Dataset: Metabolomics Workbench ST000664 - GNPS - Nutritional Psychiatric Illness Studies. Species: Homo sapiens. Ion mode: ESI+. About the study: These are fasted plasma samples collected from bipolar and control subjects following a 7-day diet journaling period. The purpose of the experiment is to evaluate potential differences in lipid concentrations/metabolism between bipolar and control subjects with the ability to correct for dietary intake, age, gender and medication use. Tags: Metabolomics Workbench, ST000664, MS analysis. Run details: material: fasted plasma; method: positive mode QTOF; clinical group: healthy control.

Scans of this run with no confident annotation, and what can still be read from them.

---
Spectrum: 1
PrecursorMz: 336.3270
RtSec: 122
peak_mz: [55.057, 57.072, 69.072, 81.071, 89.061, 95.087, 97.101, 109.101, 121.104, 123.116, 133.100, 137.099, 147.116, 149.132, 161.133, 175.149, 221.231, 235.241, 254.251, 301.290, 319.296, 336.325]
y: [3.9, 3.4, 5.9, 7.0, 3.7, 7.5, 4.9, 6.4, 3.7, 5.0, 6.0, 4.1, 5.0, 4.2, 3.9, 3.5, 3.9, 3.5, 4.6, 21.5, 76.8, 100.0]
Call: Ion formula C22H42NO+; adduct and structure open.

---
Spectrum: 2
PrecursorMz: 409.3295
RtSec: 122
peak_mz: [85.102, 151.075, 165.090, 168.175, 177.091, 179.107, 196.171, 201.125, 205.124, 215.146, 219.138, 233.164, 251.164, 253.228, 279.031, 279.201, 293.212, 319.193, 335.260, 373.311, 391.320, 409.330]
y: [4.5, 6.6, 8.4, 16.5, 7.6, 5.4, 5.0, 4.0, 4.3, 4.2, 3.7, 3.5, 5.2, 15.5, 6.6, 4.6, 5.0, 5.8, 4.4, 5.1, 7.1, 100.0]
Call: Tentative composition C25H45O4+. A better scan would help confirm this.

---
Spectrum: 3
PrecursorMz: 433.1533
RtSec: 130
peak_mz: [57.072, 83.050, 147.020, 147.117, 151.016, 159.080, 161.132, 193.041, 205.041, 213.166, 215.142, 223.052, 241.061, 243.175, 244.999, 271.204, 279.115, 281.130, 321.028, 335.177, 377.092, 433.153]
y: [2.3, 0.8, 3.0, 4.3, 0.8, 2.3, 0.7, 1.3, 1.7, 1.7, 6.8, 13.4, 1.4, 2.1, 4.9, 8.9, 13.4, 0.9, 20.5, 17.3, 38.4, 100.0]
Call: Mass differences fit C4H8 to 377.092, H3PO4 to 335.177. Formula candidates: C21H26N2O6P+, score 0.21.

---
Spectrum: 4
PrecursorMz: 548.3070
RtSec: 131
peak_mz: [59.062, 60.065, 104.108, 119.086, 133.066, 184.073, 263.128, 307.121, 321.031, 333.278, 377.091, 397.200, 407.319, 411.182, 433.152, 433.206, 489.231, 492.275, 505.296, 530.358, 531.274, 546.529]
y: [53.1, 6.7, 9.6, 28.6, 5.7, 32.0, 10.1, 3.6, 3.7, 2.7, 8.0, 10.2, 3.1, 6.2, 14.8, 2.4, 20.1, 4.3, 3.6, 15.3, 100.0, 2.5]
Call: Mass differences fit C3H9N to 489.231. Low-mass fragments fit 119.086 C9H11+, 104.108 C5H14NO+.

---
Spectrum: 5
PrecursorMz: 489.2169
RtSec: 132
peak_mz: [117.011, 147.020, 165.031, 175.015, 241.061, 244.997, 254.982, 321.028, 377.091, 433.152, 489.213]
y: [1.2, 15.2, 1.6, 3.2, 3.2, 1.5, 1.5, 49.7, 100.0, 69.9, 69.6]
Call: Tentative composition C23H39O7P2+. Another ion of the same compound would help confirm this. (p = 0.80).
Assigned peaks: 147.020 = C5H8O3P+ | 321.028 = C11H15O7P2+ | 377.091 = C15H23O7P2+ | 433.152 = C19H31O7P2+ | 489.213 = C23H39O7P2+ precursor

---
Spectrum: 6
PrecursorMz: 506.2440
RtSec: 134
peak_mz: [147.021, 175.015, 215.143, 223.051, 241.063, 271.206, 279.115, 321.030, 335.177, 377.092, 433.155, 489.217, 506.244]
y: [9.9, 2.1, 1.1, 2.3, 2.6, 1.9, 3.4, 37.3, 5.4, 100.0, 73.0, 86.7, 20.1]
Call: Ion C23H42NO7P2+, likely [M+NH4]+ of C23H38O7P2; structure open. (p = 0.81).
Structure candidates for C23H38O7P2 [M+NH4]+, most likely first: CC(C)(C)c1cc(C(C)(C)C)c(OP2OCC3(CO2)COP(=O)(O)OC3)c(C(C)(C)C)c1 (in silico) (0.18) | something else (0.82)
Assigned peaks: 147.021 = C5H8O3P+ | 321.030 = C11H15O7P2+ | 377.092 = C15H23O7P2+ | 433.155 = C19H31O7P2+ | 489.217 = C23H39O7P2+ | 506.244 = C23H42NO7P2+ precursor

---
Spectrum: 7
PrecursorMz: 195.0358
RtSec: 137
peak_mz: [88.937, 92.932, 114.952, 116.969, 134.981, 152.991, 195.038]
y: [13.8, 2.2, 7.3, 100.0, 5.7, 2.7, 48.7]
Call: Likely inorganic or metal-containing ion. (p = 0.80)

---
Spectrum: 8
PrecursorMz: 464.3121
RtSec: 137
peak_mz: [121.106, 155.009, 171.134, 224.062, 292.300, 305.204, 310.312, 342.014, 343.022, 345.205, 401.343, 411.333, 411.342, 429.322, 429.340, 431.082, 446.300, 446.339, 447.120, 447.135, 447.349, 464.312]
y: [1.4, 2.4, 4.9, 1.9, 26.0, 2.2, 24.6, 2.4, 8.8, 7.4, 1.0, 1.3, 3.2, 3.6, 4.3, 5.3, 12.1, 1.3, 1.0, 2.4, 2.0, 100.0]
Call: Likely the lipid LPE O-18:2 (C23H46NO6P, [M+H]+). A better scan would help confirm this. (p = 0.86).
Assigned peaks: 292.300 = C20H38N+ | 310.312 = C20H40NO+ | 446.300 = C23H45NO5P+ | 464.312 = C23H47NO6P+ precursor

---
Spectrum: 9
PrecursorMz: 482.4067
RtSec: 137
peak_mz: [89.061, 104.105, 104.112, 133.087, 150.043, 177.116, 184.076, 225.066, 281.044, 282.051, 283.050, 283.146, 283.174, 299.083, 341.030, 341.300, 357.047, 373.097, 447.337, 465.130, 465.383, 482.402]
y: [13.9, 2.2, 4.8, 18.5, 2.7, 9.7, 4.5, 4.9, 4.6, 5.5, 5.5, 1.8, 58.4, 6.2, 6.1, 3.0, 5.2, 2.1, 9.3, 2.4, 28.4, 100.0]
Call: Ion C25H56NO7+, likely [M+NH4]+ of C25H52O7; structure open. A better scan would help confirm this. (p = 0.88).
Structure candidates for C25H52O7 [M+NH4]+, most likely first: CCCCCCCCCCCCCOCCOCCOCCOCCOCCOCCO (0.20) | CCCCCCCCCCCC(C)OCCOCCOCCOCCOCCOCCO (in silico) (0.08) | something else (0.72)
Assigned peaks: 283.174 = C12H27O7+ | 465.383 = C25H53O7+ | 482.402 = C25H56NO7+ precursor

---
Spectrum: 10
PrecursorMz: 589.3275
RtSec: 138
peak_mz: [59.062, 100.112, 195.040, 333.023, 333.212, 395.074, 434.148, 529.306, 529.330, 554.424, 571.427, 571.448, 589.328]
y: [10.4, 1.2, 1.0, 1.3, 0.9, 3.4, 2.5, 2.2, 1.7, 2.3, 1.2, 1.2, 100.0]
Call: Tentative composition C35H45N2O6+. Another ion of the same compound would help confirm this.

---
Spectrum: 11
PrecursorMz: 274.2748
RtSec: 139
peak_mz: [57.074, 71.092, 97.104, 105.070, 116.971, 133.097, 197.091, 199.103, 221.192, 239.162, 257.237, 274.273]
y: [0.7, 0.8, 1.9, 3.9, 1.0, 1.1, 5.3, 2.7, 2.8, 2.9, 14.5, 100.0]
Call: Tentative composition C16H36NO2+.

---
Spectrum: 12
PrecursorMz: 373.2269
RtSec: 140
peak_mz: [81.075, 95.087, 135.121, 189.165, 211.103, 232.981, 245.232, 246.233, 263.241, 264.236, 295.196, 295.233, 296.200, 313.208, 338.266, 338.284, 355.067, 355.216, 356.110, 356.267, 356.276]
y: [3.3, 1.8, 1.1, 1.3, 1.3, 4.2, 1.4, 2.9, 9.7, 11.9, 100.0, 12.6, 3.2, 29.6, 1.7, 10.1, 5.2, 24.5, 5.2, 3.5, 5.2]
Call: Mass differences fit H2O to 355.216, C2H4O2 to 313.208.

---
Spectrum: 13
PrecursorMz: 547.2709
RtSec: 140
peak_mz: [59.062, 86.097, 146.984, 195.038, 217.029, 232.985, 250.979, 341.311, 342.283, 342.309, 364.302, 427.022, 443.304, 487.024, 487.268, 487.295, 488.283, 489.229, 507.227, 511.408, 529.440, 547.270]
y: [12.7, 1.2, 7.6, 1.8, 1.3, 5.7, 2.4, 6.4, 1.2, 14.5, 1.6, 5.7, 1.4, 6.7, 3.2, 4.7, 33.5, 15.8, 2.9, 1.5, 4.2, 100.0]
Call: Tentative composition C25H45N2O7P2+. Another ion of the same compound would help confirm this.

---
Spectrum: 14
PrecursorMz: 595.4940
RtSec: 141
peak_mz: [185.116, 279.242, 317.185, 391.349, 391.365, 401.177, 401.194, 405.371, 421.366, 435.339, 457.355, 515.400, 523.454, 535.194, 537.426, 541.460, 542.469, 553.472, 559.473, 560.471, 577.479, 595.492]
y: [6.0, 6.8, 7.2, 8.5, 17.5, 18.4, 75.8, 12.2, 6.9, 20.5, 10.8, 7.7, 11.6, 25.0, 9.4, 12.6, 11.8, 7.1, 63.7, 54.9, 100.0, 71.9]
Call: Ion formula C36H67O6+; adduct and structure open. A better scan would help confirm this.

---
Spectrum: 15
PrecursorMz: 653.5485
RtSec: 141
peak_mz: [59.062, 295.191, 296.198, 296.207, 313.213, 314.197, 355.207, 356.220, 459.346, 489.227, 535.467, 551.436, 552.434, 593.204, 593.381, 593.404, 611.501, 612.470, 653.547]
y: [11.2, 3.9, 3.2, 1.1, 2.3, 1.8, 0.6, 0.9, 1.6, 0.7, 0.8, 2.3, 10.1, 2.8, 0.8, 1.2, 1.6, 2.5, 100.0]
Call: Tentative composition C38H73N2O6+. Another ion of the same compound would help confirm this.
